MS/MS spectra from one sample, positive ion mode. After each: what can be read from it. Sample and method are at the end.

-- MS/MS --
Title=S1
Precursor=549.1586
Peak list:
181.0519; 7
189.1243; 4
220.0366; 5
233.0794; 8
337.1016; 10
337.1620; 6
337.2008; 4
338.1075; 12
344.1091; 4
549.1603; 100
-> Best ion formula, uncertain: C24H30NaO13+. A better scan would help confirm this. Retention 197 s.

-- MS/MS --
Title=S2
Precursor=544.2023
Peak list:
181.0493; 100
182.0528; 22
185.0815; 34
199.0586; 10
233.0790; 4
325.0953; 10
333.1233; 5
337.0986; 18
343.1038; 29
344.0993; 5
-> Tentatively COc1cc(C(=O)OCC2OC(Oc3cc(OC)c(OC)c(OC)c3)C(O)C(O)C2O)cc(OC)c1O or a related isomer (C24H30O13, [M+NH4]+). Likely class: Tannins. Confidence 0.51. Retention 197 s.
Fragment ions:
181.0493 = C9H9O4+
185.0815 = C9H13O4+
199.0586 = C9H11O5+
233.0790 = C13H13O4+
337.0986 = C9H21O13+
343.1038 = C15H19O9+
344.0993 = C14H18NO9+
Possible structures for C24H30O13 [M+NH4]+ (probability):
COc1cc(C(=O)OCC2OC(Oc3cc(OC)c(OC)c(OC)c3)C(O)C(O)C2O)cc(OC)c1O, p=0.12
COc1cc(OC)c(OC2OC(COC(=O)c3cc(OC)c(O)c(OC)c3)C(O)C(O)C2O)c(OC)c1 (in silico), p=0.05
COc1cc(C(=O)OCC2OC(Oc3c(OC)cc(CO)cc3OC)C(O)C(O)C2O)cc(OC)c1O (in silico), p=0.03
something else, p=0.80

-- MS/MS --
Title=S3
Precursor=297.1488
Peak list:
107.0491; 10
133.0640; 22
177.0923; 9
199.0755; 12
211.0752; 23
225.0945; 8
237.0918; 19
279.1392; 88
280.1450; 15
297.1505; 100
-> Likely formula C19H20O3 ([M+H]+, ion C19H21O3+). A better scan would help confirm this. Confidence 0.85. Retention 198 s.
Fragment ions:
107.0491 = C7H7O+
133.0640 = C9H9O+
199.0755 = C13H11O2+ (C6H10O lost)
211.0752 = C14H11O2+ (C5H10O lost)
237.0918 = C16H13O2+ (C3H8O lost)
279.1392 = C19H19O2+ (H2O lost)
297.1505 = C19H21O3+ (precursor)

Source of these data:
Sample origin: Homo sapiens
Acquired on: maXis
Preparation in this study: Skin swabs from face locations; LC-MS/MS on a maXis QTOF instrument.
Treatment: Colgate facial cleanser
Material: facial skin swab
Time: day 1, 0 hours after first use
Project: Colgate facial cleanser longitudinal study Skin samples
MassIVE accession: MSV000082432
